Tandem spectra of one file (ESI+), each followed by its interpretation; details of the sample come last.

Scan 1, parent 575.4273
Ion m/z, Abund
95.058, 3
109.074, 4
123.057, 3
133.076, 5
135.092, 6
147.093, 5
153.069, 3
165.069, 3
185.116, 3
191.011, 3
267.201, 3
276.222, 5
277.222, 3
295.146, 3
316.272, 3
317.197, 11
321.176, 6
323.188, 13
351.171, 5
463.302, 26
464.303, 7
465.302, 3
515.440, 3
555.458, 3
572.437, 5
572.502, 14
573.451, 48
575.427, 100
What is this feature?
Low-mass fragments fit 135.092 C8H11N2+. Eluted at 10.4 min.

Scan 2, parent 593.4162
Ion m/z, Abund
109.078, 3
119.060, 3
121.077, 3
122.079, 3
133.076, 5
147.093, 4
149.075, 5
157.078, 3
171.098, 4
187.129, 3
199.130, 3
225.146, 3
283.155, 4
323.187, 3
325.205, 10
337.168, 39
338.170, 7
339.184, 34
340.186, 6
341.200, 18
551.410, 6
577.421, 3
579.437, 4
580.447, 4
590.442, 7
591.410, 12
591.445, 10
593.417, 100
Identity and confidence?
Low-mass fragments fit 119.060 C7H7N2+. Eluted at 9.7 min.

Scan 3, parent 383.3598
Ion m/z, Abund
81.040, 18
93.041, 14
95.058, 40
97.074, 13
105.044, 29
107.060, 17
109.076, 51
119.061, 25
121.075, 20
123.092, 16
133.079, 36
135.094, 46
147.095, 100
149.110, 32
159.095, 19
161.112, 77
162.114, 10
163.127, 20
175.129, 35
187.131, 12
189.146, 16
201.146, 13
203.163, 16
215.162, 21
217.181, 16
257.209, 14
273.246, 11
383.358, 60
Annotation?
Low-mass fragments fit 109.076 C6H9N2+, 107.060 C6H7N2+. Eluted at 10.5 min.

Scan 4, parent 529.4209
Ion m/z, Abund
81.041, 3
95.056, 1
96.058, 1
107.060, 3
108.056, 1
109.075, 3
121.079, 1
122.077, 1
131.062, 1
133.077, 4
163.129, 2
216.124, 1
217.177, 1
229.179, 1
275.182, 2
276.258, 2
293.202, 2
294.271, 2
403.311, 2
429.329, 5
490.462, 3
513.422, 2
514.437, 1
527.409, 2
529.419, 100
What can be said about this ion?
Low-mass fragments fit 108.056 C5H6N3+, 107.060 C6H7N2+. Eluted at 10.4 min.

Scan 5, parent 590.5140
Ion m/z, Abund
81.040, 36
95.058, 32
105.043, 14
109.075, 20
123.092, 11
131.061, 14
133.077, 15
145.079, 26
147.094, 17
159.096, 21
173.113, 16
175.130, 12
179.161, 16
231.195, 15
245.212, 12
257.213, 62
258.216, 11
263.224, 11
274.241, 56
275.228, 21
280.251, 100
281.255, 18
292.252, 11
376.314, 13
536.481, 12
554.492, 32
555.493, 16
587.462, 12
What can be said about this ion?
Losses from the precursor: 2 H2O to 554.492, 3 H2O to 536.481. Low-mass fragments fit 123.092 C7H11N2+. Eluted at 10.1 min.

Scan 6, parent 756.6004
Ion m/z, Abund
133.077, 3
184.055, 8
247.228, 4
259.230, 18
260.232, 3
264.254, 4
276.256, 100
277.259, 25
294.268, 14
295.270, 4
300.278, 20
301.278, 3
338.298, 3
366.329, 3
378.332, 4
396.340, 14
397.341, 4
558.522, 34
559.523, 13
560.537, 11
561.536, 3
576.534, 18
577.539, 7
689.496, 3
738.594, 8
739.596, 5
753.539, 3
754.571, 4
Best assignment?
Best ion formula, uncertain: C43H82NO9+. This scan alone may not settle the call. Much of the strong signal is not assigned to this ion. Eluted at 9.9 min.

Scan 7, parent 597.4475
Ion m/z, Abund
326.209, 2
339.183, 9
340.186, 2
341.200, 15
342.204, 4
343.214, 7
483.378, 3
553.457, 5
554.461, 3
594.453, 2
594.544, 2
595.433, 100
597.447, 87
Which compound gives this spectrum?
Candidate ion formulas, none certain: C33H61N2O7+ 0.66. If right, neutral C33H60N2O7, [M+H]+. Eluted at 9.9 min.

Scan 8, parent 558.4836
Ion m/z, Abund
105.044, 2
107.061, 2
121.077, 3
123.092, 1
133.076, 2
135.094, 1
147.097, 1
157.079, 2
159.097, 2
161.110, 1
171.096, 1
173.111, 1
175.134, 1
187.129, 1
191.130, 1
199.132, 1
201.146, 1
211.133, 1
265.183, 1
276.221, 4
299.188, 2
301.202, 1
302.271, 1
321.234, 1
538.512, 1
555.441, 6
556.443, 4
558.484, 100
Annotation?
Low-mass fragments fit 123.092 C7H11N2+, 107.061 C6H7N2+, 105.044 C6H5N2+. Eluted at 10.2 min.

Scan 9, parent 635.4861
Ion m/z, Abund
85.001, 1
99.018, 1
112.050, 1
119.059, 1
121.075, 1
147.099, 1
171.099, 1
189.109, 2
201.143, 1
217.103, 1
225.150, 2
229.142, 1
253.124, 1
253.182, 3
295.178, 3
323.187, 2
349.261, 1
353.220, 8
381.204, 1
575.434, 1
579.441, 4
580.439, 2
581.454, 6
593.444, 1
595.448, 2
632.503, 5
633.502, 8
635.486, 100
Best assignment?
Losses from the precursor: 3 H2O to 581.454. Low-mass fragments fit 112.050 C4H6N3O+. Eluted at 10.3 min.

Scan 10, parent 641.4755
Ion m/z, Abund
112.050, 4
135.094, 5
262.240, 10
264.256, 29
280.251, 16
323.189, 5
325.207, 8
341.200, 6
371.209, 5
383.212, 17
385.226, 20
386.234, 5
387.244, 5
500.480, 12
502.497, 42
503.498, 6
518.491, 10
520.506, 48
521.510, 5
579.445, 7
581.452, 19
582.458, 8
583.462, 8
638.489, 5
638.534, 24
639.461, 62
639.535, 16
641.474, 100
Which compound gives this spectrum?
Losses from the precursor: C2H4O2 to 581.452. Low-mass fragments fit 112.050 C4H6N3O+. Eluted at 10.0 min.

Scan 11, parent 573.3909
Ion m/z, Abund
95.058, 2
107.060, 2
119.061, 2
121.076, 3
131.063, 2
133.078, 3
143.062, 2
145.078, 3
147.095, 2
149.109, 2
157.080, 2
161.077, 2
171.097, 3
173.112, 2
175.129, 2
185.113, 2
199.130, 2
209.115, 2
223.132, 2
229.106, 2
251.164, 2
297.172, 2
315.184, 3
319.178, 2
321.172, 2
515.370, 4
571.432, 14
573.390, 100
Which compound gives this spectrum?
Low-mass fragments fit 119.061 C7H7N2+. Eluted at 9.7 min.

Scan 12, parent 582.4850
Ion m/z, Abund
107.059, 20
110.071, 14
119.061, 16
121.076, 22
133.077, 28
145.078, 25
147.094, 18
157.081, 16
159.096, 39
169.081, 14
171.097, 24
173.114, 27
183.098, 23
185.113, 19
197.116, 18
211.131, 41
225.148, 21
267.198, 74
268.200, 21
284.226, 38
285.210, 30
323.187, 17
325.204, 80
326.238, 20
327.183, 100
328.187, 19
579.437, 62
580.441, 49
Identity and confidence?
Low-mass fragments fit 119.061 C7H7N2+, 110.071 C5H8N3+. Eluted at 9.8 min.

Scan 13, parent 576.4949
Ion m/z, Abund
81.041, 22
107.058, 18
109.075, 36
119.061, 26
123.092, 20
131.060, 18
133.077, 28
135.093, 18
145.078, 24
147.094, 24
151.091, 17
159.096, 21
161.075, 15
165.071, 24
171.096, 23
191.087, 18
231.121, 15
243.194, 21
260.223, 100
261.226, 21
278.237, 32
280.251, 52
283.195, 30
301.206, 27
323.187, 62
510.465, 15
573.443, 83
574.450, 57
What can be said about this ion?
Low-mass fragments fit 123.092 C7H11N2+, 119.061 C7H7N2+. Eluted at 9.9 min.

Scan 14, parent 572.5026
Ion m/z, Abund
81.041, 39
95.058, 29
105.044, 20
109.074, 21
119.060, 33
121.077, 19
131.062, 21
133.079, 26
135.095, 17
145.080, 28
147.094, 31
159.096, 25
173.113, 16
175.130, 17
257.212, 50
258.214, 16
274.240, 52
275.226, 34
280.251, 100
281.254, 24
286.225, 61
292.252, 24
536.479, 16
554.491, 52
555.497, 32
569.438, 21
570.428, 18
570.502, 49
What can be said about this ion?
Losses from the precursor: H2O to 554.491, 2 H2O to 536.479. Low-mass fragments fit 119.060 C7H7N2+. Eluted at 10.0 min.

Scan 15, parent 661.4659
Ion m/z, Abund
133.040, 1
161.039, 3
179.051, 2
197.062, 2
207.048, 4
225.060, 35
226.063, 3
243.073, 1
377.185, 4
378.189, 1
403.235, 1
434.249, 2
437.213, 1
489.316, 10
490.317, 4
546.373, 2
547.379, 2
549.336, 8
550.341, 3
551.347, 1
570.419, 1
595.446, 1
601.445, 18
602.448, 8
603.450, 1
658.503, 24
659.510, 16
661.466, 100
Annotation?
Best ion formula, uncertain: C37H66NaO8+. Eluted at 10.2 min.

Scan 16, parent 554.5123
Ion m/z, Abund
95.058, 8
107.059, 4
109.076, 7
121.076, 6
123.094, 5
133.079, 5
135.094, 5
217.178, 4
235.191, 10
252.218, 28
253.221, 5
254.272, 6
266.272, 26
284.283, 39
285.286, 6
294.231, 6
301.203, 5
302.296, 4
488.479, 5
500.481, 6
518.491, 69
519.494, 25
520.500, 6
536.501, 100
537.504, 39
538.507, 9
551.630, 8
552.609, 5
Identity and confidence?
Losses from the precursor: H2O to 536.501, 2 H2O to 518.491. Low-mass fragments fit 109.076 C6H9N2+. Eluted at 10.2 min.

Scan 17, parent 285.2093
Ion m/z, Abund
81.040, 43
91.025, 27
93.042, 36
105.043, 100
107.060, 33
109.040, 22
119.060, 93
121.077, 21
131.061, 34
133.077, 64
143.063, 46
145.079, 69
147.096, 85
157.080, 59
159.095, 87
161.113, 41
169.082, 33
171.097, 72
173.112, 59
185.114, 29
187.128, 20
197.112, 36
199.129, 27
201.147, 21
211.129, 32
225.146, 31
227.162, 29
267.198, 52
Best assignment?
Losses from the precursor: H2O to 267.198. Low-mass fragments fit 119.060 C7H7N2+. Eluted at 10.1 min.

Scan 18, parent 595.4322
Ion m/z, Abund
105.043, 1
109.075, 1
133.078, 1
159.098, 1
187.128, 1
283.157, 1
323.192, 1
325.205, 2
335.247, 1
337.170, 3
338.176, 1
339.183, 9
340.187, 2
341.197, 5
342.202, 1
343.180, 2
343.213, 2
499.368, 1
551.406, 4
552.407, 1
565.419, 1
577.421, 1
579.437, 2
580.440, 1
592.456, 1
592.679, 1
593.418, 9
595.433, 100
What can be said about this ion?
Losses from the precursor: H2O to 577.421. Candidate ion formulas, none certain: C33H59N2O7+ 0.83. If right, neutral C33H58N2O7, [M+H]+. Assuming C33H59N2O7+: peaks explained: 577.421 C33H57N2O6+, 551.406 C31H55N2O6+, 343.213 C18H31O6+, 341.197 C18H29O6+. Eluted at 9.7 min.

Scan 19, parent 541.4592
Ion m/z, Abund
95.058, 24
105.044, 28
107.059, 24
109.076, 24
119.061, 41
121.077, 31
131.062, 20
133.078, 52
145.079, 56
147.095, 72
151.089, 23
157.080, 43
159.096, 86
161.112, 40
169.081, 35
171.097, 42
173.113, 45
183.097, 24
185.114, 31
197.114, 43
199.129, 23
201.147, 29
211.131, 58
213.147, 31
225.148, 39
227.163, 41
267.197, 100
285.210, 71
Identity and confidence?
Low-mass fragments fit 119.061 C7H7N2+, 109.076 C6H9N2+, 105.044 C6H5N2+. Eluted at 9.8 min.

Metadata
Species: Sarcophyton glaucum
Mass spectrometer: maXis
Sample metadata: extract: dichloromethane-methanol (1:1); material: soft coral crude extract; setting: Short Drop-Off, outer slope; method: C18 reverse phase, ESI positive, maXis; strain: S. glaucum clade D; latitude and longitude as deposited: 7.26 N, 134.52 E
Data set: Sarcophyton coral samples from Palau
